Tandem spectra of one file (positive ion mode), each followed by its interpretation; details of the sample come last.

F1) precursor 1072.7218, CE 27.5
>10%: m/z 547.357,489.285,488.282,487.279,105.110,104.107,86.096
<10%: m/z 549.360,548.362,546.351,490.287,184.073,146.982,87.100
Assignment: By mass alone: 104.107 C5H14NO+, 86.096 C5H12N+. Often a marker: 104.107 (choline); isomers are possible. Retention 7.5 min.

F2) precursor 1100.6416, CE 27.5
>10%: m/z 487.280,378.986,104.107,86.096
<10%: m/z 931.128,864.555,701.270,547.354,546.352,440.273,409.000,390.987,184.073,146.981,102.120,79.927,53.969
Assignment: By mass alone: 104.107 C5H14NO+, 86.096 C5H12N+. Often a marker: 104.107 (choline); isomers are possible. Retention 7.5 min.

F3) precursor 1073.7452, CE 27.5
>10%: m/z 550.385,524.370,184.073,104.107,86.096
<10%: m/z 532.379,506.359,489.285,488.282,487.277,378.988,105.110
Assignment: By mass alone: 104.107 C5H14NO+, 86.096 C5H12N+. Often a marker: 104.107 (choline); isomers are possible. The spectrum may be mixed. Retention 7.5 min.

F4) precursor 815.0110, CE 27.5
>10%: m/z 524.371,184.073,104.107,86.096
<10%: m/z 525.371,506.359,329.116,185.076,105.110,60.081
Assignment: By mass alone: 104.107 C5H14NO+, 86.096 C5H12N+. Often a marker: 104.107 (choline); isomers are possible. Retention 7.5 min.

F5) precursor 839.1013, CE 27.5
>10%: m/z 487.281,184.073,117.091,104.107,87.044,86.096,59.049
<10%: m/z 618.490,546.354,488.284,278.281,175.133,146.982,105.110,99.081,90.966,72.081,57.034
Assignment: By mass alone: 117.091 C6H13O2+, 104.107 C5H14NO+, 87.044 C4H7O2+, 86.096 C5H12N+, 59.049 C3H7O+. Often a marker: 104.107 (choline); isomers are possible. Retention 7.5 min.

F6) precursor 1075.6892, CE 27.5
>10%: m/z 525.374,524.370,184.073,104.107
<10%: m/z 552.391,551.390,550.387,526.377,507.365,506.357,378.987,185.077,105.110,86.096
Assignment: By mass alone: 104.107 C5H14NO+, 86.096 C5H12N+. Often a marker: 104.107 (choline); isomers are possible. The spectrum may be mixed. Retention 7.5 min.

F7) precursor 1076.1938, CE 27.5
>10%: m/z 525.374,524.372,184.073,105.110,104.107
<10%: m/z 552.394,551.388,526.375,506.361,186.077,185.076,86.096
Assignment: By mass alone: 104.107 C5H14NO+, 86.096 C5H12N+. Often a marker: 104.107 (choline); isomers are possible. The spectrum may be mixed. Retention 7.5 min.

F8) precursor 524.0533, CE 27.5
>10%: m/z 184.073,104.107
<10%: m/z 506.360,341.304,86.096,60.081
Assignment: By mass alone: 104.107 C5H14NO+, 86.096 C5H12N+. Often a marker: 104.107 (choline); isomers are possible. The spectrum may be mixed. Retention 7.6 min.

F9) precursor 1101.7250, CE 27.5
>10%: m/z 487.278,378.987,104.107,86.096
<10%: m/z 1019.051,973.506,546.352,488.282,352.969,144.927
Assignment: By mass alone: 104.107 C5H14NO+, 86.096 C5H12N+. Often a marker: 104.107 (choline), 86.096 (leucine or isoleucine immonium); isomers are possible. Retention 7.6 min.

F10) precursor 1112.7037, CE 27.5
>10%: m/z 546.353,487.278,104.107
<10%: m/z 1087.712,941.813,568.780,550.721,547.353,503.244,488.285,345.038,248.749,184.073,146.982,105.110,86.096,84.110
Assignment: By mass alone: 104.107 C5H14NO+, 86.096 C5H12N+. Often a marker: 104.107 (choline); isomers are possible. Retention 7.6 min.

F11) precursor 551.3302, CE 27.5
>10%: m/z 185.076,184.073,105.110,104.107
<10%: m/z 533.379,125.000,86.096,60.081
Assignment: Formula candidates: C29H47N2O8+ 0.08. By mass alone: 104.107 C5H14NO+, 86.096 C5H12N+. Often a marker: 104.107 (choline); isomers are possible. The spectrum may be mixed. Retention 7.6 min.

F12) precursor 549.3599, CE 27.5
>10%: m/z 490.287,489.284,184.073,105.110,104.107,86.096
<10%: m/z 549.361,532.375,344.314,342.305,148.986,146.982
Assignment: Neutral losses: C3H9N to 490.287. By mass alone: 104.107 C5H14NO+, 86.096 C5H12N+. Often a marker: 104.107 (choline); isomers are possible. Retention 7.6 min.

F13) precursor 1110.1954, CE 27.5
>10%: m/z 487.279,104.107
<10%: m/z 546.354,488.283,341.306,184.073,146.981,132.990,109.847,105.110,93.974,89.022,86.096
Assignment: By mass alone: 104.107 C5H14NO+, 86.096 C5H12N+. Often a marker: 104.107 (choline); isomers are possible. Retention 7.6 min.

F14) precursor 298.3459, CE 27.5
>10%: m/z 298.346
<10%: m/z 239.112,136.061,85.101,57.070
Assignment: Ion formula C20H44N+; adduct and structure open. Retention 7.6 min.

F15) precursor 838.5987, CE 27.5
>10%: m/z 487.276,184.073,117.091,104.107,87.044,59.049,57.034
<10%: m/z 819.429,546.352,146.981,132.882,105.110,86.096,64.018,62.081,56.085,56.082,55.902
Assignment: By mass alone: 117.091 C6H13O2+, 104.107 C5H14NO+, 87.044 C4H7O2+, 86.096 C5H12N+, 59.049 C3H7O+, 57.034 C3H5O+. Often a marker: 104.107 (choline); isomers are possible. Retention 7.6 min.

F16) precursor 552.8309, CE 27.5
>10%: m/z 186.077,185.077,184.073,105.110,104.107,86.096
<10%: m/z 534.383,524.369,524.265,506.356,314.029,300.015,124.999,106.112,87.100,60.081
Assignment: By mass alone: 104.107 C5H14NO+, 86.096 C5H12N+. Often a marker: 104.107 (choline); isomers are possible. The spectrum may be mixed. Retention 7.6 min.

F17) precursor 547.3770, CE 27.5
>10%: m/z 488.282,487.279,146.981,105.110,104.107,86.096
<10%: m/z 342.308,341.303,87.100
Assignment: By mass alone: 104.107 C5H14NO+, 86.096 C5H12N+. Often a marker: 104.107 (choline), 86.096 (leucine or isoleucine immonium); isomers are possible. The spectrum may be mixed. Retention 7.6 min.

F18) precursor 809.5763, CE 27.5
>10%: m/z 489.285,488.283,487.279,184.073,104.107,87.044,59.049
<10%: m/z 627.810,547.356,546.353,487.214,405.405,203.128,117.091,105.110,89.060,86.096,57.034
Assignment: By mass alone: 117.091 C6H13O2+, 104.107 C5H14NO+, 87.044 C4H7O2+, 86.096 C5H12N+, 59.049 C3H7O+. Often a marker: 104.107 (choline); isomers are possible. Retention 7.6 min.

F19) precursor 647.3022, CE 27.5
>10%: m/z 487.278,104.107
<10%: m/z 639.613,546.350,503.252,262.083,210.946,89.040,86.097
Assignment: By mass alone: 104.107 C5H14NO+, 86.097 C5H12N+. Often a marker: 104.107 (choline); isomers are possible. Retention 7.7 min.

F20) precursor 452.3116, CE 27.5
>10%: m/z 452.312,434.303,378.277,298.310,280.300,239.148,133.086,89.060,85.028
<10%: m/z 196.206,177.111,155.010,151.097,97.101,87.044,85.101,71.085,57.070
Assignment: Best ion formula, uncertain: C22H47NO6P+. (p = 0.66). Retention 7.7 min.
Peak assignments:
  85.028 C4H5O2+
  280.300 C19H38N+ loss of C3H9O6P
  298.310 C19H40NO+ loss of C3H7O5P
  378.277 C19H41NO4P+ loss of C3H6O2
  434.303 C22H45NO5P+ loss of H2O
  452.312 C22H47NO6P+ precursor

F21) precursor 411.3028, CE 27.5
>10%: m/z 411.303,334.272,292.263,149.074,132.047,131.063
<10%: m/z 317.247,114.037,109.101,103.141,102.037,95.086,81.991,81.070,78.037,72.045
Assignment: Likely formula C23H42N2O2S ([M+H]+, ion C23H43N2O2S+). Class: Carboxylic acids and derivatives. (p = 0.87). Retention 7.7 min.
Peak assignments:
  81.070 C6H9+
  95.086 C7H11+
  102.037 C4H8NS+
  109.101 C8H13+
  131.063 C5H11N2S+
  132.047 C5H10NOS+
  149.074 C5H13N2OS+
  292.263 C19H34NO+ loss of C4H9NOS
  317.247 C21H33O2+ loss of C2H10N2S
  411.303 C23H43N2O2S+ precursor
Structure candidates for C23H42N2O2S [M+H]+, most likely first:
  CCCCCC=CCC=CCCCCCCCC(=O)NCCC(=O)NCCS (in silico) (22%)
  not listed (78%)

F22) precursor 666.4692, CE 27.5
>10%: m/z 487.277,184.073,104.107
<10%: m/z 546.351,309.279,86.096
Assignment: Tentatively the lipid PC 26:0;O (C34H68NO9P, [M+H]+). (p = 0.52). Retention 7.7 min.
Peak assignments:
  86.096 C5H12N+
  104.107 C5H14NO+
  309.279 C20H37O2+

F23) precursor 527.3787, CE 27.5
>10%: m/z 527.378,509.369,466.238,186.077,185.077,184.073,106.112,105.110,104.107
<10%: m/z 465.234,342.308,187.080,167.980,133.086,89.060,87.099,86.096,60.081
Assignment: Neutral losses: H2O to 509.369. By mass alone: 133.086 C6H13O3+, 104.107 C5H14NO+, 89.060 C4H9O2+, 86.096 C5H12N+. Often a marker: 104.107 (choline); isomers are possible. Retention 7.7 min.

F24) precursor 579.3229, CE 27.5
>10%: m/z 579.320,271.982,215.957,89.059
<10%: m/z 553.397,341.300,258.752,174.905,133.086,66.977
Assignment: By mass alone: 133.086 C6H13O3+, 89.059 C4H9O2+. Often a marker: 89.059 (polyethylene glycol unit); isomers are possible. Retention 7.7 min.

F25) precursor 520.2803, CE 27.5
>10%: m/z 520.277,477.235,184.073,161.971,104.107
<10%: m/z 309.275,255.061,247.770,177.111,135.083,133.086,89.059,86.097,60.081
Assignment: Formula candidates: C23H48KNO7P+ 0.22. By mass alone: 133.086 C6H13O3+, 104.107 C5H14NO+, 89.059 C4H9O2+. Often a marker: 104.107 (choline); isomers are possible. Retention 7.8 min.

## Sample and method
Instrument: Thermo Q Exactive Orbitrap
Method: positive mode
Run type: pooled QC
This injection: treatment: Control Diet; sample source: Heart; chromatography: Reversed phase; Imtakt Cadenza CD-C18 (150 x 2.1mm, 3um); genotype: CHCHD10 S55L Het
Project: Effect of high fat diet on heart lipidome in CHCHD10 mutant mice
